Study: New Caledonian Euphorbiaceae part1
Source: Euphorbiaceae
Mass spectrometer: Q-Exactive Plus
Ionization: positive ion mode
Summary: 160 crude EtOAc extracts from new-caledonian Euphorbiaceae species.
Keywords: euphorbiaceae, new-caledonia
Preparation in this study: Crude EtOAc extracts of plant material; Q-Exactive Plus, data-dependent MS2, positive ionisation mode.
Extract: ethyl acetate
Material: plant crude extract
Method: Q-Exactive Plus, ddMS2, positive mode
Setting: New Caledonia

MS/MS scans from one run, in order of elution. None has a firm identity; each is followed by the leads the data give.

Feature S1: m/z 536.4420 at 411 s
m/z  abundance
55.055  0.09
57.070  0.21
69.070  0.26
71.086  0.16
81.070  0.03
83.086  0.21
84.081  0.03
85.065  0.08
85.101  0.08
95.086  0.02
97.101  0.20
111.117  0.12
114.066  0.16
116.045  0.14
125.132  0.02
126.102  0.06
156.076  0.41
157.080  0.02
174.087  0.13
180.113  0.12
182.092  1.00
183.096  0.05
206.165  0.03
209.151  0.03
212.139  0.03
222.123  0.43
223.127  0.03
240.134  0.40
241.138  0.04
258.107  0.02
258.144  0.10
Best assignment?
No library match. No formula scored well. By mass alone: 156.076 C6H10N3O2+, 97.101 C7H13+, 83.086 C6H11+, 69.070 C5H9+, 57.070 C4H9+.

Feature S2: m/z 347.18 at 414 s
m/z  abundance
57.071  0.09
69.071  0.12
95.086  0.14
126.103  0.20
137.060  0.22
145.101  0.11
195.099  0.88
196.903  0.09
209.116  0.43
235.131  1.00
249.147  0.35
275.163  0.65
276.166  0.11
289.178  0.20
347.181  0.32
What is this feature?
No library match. No formula scored well. By mass alone: 145.101 C11H13+, 95.086 C7H11+, 69.071 C5H9+.

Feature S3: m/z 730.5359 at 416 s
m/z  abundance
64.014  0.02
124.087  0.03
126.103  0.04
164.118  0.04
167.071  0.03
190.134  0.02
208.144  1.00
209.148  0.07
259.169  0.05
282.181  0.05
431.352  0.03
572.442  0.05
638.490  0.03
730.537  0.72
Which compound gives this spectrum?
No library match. No formula scored well.
